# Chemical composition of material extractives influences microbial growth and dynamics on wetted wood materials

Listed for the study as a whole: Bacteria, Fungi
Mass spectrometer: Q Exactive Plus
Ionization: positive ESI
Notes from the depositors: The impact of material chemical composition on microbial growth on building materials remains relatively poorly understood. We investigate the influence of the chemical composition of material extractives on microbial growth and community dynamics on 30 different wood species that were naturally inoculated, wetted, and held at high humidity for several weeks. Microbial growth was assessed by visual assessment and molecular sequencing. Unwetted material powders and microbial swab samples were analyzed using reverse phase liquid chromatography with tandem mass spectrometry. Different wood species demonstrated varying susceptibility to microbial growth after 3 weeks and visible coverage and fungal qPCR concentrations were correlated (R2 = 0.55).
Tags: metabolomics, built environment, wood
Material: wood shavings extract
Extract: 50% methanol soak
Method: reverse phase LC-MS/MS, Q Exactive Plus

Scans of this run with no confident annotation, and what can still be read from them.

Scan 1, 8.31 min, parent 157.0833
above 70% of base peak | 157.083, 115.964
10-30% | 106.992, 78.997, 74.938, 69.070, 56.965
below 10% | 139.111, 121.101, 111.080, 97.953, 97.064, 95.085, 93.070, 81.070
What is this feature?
Best ion formula, uncertain: C6H14NaO3+. The call may need more than this one scan. Some main peaks are unassigned, so the spectrum may be mixed.

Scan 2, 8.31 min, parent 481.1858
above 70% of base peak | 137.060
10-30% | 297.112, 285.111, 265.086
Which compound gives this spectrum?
Best ion formula, uncertain: C27H29O8+.
Peak formulas, by exact mass: 297.112 C18H17O4+; 285.111 C17H17O4+; 265.086 C17H13O3+; 137.060 C8H9O2+

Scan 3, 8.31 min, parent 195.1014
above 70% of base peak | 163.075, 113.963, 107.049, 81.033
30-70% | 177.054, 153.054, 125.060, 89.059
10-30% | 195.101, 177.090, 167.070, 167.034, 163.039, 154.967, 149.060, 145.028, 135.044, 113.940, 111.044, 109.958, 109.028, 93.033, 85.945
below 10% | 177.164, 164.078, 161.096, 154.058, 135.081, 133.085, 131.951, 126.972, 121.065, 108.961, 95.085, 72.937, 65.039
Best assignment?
Likely formula C11H14O3 ([M+H]+, ion C11H15O3+).
Peak formulas, by exact mass: 195.101 C11H15O3+ (precursor); 177.090 C11H13O2+ loss of H2O; 167.070 C9H11O3+ loss of C2H4; 163.075 C10H11O2+ loss of CH4O; 153.054 C8H9O3+ loss of C3H6; 149.060 C9H9O2+ loss of C2H6O; 135.081 C9H11O+ loss of C2H4O2; 135.044 C8H7O2+ loss of C3H8O; 125.060 C7H9O2+ loss of C4H6O; 121.065 C8H9O+ loss of C3H6O2; 111.044 C6H7O2+ loss of C5H8O; 109.028 C6H5O2+ loss of C5H10O; 107.049 C7H7O+ loss of C4H8O2; 95.085 C7H11+; 93.033 C6H5O+; 81.033 C5H5O+; 65.039 C5H5+

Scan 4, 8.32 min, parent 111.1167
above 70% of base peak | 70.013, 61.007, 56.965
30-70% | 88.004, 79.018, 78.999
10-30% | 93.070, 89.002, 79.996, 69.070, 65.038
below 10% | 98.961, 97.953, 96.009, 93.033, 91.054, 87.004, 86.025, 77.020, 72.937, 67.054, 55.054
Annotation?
Best ion formula, uncertain: C8H15+. The call may need more than this one scan. Some main peaks are unassigned, so the spectrum may be mixed.

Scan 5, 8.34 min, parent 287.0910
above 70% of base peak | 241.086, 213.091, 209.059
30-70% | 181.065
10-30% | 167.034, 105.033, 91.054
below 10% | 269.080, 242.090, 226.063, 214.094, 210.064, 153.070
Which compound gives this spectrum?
Tentatively 7-Hydroxy-6-methoxydihydroflavonol, COc1cc2c(cc1O)OC(c1ccccc1)C(O)C2=O or a related isomer (C16H14O5, [M+H]+).
Peak formulas, by exact mass: 269.080 C16H13O4+ loss of H2O; 241.086 C15H13O3+ loss of CH2O2; 213.091 C14H13O2+ loss of C2H2O3; 209.059 C14H9O2+ loss of C2H6O3; 181.065 C13H9O+; 167.034 C8H7O4+; 153.070 C12H9+; 105.033 C7H5O+; 91.054 C7H7+

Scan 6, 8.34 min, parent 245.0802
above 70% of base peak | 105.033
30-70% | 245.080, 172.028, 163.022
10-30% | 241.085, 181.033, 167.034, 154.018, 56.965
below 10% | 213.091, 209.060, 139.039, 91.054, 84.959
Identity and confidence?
Composition C14H13O4+; not identified further. Some main peaks are unassigned, so the spectrum may be mixed.

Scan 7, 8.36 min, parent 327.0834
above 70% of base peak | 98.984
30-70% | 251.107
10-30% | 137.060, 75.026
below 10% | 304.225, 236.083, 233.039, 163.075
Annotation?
Likely formula C16H16O6 ([M+Na]+, ion C16H16NaO6+). Another ion of the same compound would help confirm this.
Peak formulas, by exact mass: 233.039 C10H10NaO5+ loss of C6H6O; 163.075 C10H11O2+; 137.060 C8H9O2+

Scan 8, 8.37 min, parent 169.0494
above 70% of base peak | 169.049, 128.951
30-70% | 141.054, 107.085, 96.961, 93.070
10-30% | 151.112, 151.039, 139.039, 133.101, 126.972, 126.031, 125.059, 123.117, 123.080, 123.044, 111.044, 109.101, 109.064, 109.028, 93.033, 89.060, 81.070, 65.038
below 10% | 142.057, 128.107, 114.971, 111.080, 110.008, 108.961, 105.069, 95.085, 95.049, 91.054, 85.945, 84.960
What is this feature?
Likely formula C8H8O4 ([M+H]+, ion C8H9O4+).
Peak formulas, by exact mass: 169.049 C8H9O4+ (precursor); 151.039 C8H7O3+ loss of H2O; 141.054 C7H9O3+ loss of CO; 139.039 C7H7O3+ loss of CH2O; 125.059 C7H9O2+ loss of CO2; 123.044 C7H7O2+ loss of CH2O2; 111.044 C6H7O2+ loss of C2H2O2; 109.028 C6H5O2+ loss of C2H4O2; 95.049 C6H7O+ loss of C2H2O3; 93.033 C6H5O+ loss of C2H4O3; 91.054 C7H7+ loss of CH2O4; 81.070 C6H9+ loss of C2O4; 65.038 C5H5+
Possible structures for C8H8O4 [M+H]+ (probability): 2,6-Dimethoxyquinone, COC1=CC(=O)C=C(OC)C1=O: 16%; 2,5-Dimethoxy-1,4-benzoquinone, COC1=CC(=O)C(OC)=CC1=O: 10%; 4,5-dimethoxycyclohexa-3,5-diene-1,2-dione, COC1=CC(=O)C(=O)C=C1OC: 4%; 3,5-dimethoxycyclohexa-3,5-diene-1,2-dione, COC1=CC(=O)C(=O)C(OC)=C1: 4%; not listed: 66%

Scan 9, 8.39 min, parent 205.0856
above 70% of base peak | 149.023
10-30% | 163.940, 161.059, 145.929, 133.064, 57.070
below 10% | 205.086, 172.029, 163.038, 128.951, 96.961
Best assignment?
Best ion formula, uncertain: C12H13O3+.
Peak formulas, by exact mass: 205.086 C12H13O3+ (precursor); 163.038 C9H7O3+ loss of C3H6; 161.059 C10H9O2+ loss of C2H4O; 149.023 C8H5O3+ loss of C4H8; 133.064 C9H9O+ loss of C3H4O2; 57.070 C4H9+
Possible structures for C12H14O4 [M+H-H2O]+ (probability): Diethyl phthalate, CCOC(=O)c1ccccc1C(=O)OCC: 18%; Monobutyl phthalate, CCCCOC(=O)c1ccccc1C(=O)O: 12%; not listed: 70%

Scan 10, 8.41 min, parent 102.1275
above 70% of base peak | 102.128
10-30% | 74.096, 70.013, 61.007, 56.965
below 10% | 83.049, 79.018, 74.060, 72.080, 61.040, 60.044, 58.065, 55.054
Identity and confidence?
Composition C6H16N+; not identified further.

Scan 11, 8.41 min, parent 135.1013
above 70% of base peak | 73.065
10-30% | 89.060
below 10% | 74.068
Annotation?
Likely 2-(2-Ethoxyethoxy)ethanol, CCOCCOCCO (C6H14O3, [M+H]+).
Peak formulas, by exact mass: 89.060 C4H9O2+ loss of C2H6O; 73.065 C4H9O+ (piece *CCOCC)
Possible structures for C6H14O3 [M+H]+ (probability): 2-(2-Ethoxyethoxy)ethanol, CCOCCOCCO: 80%; not listed: 20%

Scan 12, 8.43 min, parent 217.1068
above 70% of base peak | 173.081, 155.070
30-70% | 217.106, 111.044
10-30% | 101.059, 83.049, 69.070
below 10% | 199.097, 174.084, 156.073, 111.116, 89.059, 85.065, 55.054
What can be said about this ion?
Tentatively Lactone G (AA-DEG), O=C1CCCCC(=O)OCCOCCO1 (C10H16O5, [M+H]+).
Peak formulas, by exact mass: 217.106 C10H17O5+ (precursor); 199.097 C10H15O4+ loss of H2O; 173.081 C8H13O4+ loss of C2H4O; 155.070 C8H11O3+ loss of C2H6O2; 111.116 C8H15+; 111.044 C6H7O2+; 101.059 C5H9O2+; 89.059 C4H9O2+; 85.065 C5H9O+; 83.049 C5H7O+; 69.070 C5H9+; 55.054 C4H7+
Possible structures (probability): Lactone G (AA-DEG), O=C1CCCCC(=O)OCCOCCO1 as [M+H]+: 66%; bis(2-hydroxyethyl) hexanedioate, O=C(CCCCC(=O)OCCO)OCCO as [M+H-H2O]+: 7%; 6-[2-(2-hydroxyethoxy)ethoxy]-6-oxohexanoic acid, O=C(O)CCCCC(=O)OCCOCCO as [M+H-H2O]+: 6%; not listed: 21%

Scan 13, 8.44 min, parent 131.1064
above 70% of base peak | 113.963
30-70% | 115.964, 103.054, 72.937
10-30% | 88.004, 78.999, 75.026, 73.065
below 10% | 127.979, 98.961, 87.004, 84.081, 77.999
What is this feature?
Likely formula C7H14O2 ([M+H]+, ion C7H15O2+). Some main peaks are unassigned, so the spectrum may be mixed.

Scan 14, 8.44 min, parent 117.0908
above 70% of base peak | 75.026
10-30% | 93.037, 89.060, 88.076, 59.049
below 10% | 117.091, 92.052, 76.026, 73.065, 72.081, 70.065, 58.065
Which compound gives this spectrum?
Best ion formula, uncertain: C6H13O2+. Another ion of the same compound would help confirm this. Some main peaks are unassigned, so the spectrum may be mixed.

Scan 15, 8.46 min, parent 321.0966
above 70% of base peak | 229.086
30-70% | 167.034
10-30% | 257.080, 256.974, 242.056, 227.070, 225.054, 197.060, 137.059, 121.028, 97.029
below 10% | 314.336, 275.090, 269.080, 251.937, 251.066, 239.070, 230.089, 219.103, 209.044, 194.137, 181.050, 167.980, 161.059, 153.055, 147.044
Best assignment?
Best ion formula, uncertain: C16H17O7+.
Peak formulas, by exact mass: 275.090 C15H15O5+ loss of CH2O2; 257.080 C15H13O4+ loss of CH2O2 + H2O; 239.070 C15H11O3+ loss of CH6O4; 229.086 C14H13O3+ loss of C2H4O4; 227.070 C14H11O3+ loss of C2H6O4; 225.054 C14H9O3+ loss of C2H8O4; 219.103 C13H15O3+; 209.044 C10H9O5+; 197.060 C13H9O2+; 181.050 C9H9O4+; 167.034 C8H7O4+; 161.059 C10H9O2+; 153.055 C8H9O3+; 147.044 C9H7O2+; 137.059 C8H9O2+; 121.028 C7H5O2+; 97.029 C5H5O2+

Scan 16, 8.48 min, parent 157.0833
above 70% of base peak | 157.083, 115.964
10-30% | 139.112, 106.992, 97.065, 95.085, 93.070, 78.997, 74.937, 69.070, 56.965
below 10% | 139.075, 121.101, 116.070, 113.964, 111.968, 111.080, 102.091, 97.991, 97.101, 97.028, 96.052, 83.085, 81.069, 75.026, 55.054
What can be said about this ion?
Best ion formula, uncertain: C6H14NaO3+. The call may need more than this one scan. Some main peaks are unassigned, so the spectrum may be mixed.
